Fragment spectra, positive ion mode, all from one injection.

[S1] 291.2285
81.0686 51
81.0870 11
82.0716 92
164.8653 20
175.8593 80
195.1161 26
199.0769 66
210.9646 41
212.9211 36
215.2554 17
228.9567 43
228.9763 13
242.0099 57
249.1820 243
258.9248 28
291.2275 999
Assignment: Ion formula probably C17H32NaO2+. Another ion of the same compound would help confirm this. RT 15.7 min.

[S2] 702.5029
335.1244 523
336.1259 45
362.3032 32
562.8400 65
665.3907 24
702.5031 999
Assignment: Ranked ion formulas (unconfirmed): C38H73NO8P+ 0.32. RT 15.7 min.

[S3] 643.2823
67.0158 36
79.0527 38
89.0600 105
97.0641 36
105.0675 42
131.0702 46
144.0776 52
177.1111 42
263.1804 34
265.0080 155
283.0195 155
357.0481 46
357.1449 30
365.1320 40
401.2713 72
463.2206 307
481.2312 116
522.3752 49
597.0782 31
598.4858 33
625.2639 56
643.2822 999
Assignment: Mass differences fit C6H10O5 to 481.2312, C6H12O6 to 463.2206. RT 15.8 min.

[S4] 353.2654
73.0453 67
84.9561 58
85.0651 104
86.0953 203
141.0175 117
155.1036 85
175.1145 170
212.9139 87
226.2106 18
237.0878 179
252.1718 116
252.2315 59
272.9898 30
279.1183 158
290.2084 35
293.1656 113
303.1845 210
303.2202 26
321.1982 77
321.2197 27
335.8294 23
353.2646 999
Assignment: No annotation. RT 15.6 min.

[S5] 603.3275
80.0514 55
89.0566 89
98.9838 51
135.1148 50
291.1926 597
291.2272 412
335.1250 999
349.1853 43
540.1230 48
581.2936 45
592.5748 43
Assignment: Ranked ion formulas (unconfirmed): C35H48NaO7+ 0.13. RT 15.7 min.

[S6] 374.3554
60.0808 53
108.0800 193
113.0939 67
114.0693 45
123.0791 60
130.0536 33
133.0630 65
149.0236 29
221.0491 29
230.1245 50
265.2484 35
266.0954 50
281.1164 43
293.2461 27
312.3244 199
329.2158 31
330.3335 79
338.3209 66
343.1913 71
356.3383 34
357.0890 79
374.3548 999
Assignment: No confident match or formula. RT 15.8 min.

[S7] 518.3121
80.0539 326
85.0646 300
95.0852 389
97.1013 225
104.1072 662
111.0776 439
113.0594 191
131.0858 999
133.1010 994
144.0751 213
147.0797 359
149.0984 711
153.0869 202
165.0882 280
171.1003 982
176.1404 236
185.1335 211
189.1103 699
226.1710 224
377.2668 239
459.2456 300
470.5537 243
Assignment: Not annotated. RT 15.7 min.

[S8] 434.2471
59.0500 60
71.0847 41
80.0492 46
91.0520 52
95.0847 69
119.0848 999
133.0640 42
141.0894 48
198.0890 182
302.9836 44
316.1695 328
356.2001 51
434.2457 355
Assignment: No confident match or formula. RT 15.8 min.

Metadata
Source: Mus musculus
Mass spectrometer: 6545 Q-TOF LC/MS
Latitude and longitude as deposited: 40.00 N, 83.02 W
Extract: chloroform-methanol-water (1:3:1)
Treatment: ARDS, engineered EVs (IL10)
Material: bronchoalveolar lavage fluid
Health: ARDS
Study: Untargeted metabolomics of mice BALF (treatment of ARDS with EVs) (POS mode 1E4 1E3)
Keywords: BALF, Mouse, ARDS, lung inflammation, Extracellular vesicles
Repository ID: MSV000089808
